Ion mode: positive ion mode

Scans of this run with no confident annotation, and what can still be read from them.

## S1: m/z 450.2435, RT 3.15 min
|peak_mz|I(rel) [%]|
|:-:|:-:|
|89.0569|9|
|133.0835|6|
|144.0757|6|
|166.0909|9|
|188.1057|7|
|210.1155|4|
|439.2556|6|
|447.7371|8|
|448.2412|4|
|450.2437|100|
Fragments with one fitting formula: 144.0757 C5H10N3O2+. No confident formula. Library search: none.

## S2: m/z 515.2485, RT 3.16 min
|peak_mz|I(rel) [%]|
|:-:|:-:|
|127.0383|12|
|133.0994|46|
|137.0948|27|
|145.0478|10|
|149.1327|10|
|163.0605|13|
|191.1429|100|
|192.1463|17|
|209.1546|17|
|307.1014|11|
Composition C25H39O11+; not identified further. A better scan would help confirm this. Confidence 0.95.
Peak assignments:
- m/z 307.1014 C12H19O9+
- m/z 191.1429 C13H19O+
- m/z 149.1327 C11H17+
- m/z 137.0948 C9H13O+
- m/z 127.0383 C6H7O3+

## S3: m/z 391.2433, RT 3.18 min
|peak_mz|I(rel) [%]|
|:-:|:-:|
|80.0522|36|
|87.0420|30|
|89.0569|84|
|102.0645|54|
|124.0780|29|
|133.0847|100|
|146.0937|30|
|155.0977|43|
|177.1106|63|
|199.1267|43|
No confident formula. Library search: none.

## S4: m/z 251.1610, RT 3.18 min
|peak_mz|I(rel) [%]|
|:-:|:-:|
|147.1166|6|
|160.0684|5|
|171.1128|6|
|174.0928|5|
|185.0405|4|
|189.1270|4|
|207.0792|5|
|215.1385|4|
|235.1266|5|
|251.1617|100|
Ion formula probably C13H24NaO3+. A better scan would help confirm this.

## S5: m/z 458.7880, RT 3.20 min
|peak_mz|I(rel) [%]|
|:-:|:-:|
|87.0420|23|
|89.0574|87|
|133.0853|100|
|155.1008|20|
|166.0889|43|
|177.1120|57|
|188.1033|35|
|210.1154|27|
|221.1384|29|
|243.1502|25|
Fragments with one fitting formula: 133.0853 C6H13O3+. Commonly read as 133.0853 (polyethylene glycol unit), though other structures fit. No confident formula. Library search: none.

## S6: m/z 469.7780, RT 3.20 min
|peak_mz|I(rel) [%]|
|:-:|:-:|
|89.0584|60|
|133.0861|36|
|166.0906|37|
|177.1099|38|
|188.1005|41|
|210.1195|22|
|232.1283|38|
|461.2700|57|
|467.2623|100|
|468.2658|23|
No confident formula. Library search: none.

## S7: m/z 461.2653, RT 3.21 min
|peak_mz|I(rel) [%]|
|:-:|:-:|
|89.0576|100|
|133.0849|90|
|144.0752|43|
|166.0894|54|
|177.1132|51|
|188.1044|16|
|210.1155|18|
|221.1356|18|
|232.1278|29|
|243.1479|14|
No confident formula. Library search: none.

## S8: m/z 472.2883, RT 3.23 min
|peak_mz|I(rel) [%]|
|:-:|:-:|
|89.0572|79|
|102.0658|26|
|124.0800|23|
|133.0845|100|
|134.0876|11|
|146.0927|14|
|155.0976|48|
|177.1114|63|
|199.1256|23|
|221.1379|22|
Ion formula probably C24H42NO8+. A better scan would help confirm this. Much of the strong signal is not assigned to this ion.

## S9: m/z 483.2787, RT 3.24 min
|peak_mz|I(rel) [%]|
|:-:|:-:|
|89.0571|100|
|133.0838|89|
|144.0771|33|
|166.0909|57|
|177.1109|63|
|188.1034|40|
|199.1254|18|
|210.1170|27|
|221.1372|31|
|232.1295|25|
No confident formula. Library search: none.

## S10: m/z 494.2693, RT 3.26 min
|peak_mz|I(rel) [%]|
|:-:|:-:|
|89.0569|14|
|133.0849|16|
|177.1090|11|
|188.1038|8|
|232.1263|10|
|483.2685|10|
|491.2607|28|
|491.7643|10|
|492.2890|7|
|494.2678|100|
No confident formula. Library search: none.

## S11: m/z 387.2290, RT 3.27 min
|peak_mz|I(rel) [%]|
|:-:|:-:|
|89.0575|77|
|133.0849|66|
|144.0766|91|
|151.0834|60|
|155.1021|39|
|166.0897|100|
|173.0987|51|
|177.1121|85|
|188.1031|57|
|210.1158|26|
No confident formula. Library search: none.

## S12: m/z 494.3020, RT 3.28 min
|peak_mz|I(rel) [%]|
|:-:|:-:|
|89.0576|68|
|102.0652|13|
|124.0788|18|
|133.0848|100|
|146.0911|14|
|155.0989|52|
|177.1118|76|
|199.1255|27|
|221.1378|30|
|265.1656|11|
Fragments with one fitting formula: 146.0911 C5H12N3O2+, 102.0652 C3H8N3O+. No confident formula. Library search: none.

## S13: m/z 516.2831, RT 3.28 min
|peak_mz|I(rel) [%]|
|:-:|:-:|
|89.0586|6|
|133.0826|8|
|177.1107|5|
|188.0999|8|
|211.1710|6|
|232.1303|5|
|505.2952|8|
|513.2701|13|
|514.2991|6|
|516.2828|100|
Ion formula probably C22H46NO10S+. A better scan would help confirm this.

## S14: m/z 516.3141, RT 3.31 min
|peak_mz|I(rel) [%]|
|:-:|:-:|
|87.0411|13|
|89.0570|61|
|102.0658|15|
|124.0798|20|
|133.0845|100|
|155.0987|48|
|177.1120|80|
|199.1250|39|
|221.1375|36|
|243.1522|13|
Ion formula probably C26H46NO9+. A better scan would help confirm this.

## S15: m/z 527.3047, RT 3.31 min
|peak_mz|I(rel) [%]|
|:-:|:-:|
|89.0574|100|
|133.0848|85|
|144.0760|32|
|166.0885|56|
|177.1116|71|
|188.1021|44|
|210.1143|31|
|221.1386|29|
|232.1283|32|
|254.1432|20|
Ion formula probably C24H47O12+. A better scan would help confirm this. Much of the strong signal is not assigned to this ion.

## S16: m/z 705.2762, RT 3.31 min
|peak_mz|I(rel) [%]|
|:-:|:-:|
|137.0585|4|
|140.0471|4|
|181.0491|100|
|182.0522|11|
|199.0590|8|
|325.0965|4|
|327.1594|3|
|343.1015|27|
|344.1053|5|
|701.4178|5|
Ion formula probably C35H45O15+. A better scan would help confirm this. Confidence 0.78.
Peak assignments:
- m/z 343.1015 C15H19O9+
- m/z 199.0590 C9H11O5+
- m/z 181.0491 C9H9O4+
- m/z 137.0585 C8H9O2+

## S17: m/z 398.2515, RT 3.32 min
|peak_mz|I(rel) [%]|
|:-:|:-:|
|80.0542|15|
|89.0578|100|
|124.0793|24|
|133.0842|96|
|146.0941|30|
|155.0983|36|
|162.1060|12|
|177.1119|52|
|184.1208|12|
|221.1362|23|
Ion formula probably C21H36NO6+. A better scan would help confirm this. Much of the strong signal is not assigned to this ion.

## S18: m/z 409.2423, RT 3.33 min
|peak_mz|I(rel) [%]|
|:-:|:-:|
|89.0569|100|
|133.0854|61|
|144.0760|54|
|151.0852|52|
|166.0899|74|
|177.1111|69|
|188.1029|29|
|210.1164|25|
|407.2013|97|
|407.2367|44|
Ion formula probably C19H37O9+. Much of the strong signal is not assigned to this ion.

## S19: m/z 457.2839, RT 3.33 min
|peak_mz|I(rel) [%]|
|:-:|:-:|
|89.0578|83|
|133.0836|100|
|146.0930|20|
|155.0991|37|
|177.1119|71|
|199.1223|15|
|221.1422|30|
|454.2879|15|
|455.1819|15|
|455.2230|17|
No confident formula. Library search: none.

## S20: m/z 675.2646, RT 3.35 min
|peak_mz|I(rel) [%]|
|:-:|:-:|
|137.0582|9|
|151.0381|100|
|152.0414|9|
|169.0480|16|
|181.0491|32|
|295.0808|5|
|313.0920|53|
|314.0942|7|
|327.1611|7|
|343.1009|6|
[M+H]+ of C34H42O14; a weak lead is COc1cc(CC(CO)C(CO)Cc2ccc(OC3OC(COC(=O)c4ccc(O)c(OC)c4)C(O)C(O)C3O)c(OC)c2)ccc1O or something close to it. Class: Lignan glycosides. Confidence 0.59.
Peak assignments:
- m/z 343.1009 C15H19O9+
- m/z 295.0808 C14H15O7+
- m/z 181.0491 C9H9O4+
- m/z 169.0480 C8H9O4+
- m/z 151.0381 C8H7O3+
- m/z 137.0582 C8H9O2+
Ranked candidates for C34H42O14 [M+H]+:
- 59% COc1cc(CC(CO)C(CO)Cc2ccc(OC3OC(COC(=O)c4ccc(O)c(OC)c4)C(O)C(O)C3O)c(OC)c2)ccc1O
- 41% something else

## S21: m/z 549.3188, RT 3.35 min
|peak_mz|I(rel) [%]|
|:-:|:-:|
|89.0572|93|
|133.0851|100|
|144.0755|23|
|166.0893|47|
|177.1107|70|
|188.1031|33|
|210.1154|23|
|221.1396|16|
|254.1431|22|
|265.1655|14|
Fragments with one fitting formula: 144.0755 C5H10N3O2+, 133.0851 C6H13O3+. Commonly read as 133.0851 (polyethylene glycol unit), though other structures fit. No confident formula. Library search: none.

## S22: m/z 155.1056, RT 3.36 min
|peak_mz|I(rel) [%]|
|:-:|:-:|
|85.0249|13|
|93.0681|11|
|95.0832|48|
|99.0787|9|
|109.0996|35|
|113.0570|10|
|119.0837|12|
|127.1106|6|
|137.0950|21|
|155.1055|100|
Mass differences fit H2O to 137.0950, 2 H2O to 119.0837, CH2O2 to 109.0996, C2H4O2 to 95.0832. No confident formula. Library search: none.

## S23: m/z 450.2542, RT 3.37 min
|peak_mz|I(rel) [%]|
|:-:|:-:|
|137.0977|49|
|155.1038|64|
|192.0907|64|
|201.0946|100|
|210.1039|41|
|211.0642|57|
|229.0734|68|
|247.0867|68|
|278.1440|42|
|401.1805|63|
No confident formula. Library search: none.

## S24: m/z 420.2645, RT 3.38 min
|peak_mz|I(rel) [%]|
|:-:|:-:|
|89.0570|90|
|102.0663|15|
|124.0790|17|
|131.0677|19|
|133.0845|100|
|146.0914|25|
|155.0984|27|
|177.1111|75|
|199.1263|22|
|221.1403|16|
Fragments with one fitting formula: 146.0914 C5H12N3O2+. No confident formula. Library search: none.

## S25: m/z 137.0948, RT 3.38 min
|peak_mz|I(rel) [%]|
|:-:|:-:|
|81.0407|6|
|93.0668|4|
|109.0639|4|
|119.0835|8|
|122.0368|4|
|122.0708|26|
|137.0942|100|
Mass differences fit H2O to 119.0835, C2H4 to 109.0639. Fragments with one fitting formula: 122.0708 C6H8N3+. No confident formula. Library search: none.

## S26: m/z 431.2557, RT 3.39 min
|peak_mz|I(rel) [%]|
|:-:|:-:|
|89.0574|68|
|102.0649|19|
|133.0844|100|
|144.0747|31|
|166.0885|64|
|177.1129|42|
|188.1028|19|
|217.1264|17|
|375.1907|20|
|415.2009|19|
Mass differences fit C4H8 to 375.1907. Fragments with one fitting formula: 102.0649 C3H8N3O+. No confident formula. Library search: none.

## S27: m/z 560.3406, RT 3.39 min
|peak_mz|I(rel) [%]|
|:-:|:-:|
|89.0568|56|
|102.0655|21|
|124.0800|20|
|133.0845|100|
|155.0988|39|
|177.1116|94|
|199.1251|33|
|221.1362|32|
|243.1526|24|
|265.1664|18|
Ion formula probably C28H50NO10+. A better scan would help confirm this. Confidence 0.81.
Peak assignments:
- m/z 265.1664 C15H23NO3+•
- m/z 221.1362 C10H21O5+
- m/z 133.0845 C6H13O3+

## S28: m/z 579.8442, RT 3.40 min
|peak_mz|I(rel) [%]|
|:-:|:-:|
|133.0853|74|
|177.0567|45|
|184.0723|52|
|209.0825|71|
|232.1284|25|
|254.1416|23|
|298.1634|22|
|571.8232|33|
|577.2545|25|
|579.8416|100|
Fragments with one fitting formula: 133.0853 C6H13O3+. Commonly read as 133.0853 (polyethylene glycol unit), though other structures fit. No confident formula. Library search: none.

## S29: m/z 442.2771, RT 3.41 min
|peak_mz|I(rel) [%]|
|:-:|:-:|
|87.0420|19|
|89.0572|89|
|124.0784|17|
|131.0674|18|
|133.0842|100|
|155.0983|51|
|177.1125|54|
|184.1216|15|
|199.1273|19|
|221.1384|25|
No confident formula. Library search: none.

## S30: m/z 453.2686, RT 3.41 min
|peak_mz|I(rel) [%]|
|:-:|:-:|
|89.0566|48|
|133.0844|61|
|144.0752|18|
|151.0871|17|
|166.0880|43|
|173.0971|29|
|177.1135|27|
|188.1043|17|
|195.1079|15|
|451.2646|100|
Ion formula probably C21H41O10+. A better scan would help confirm this.
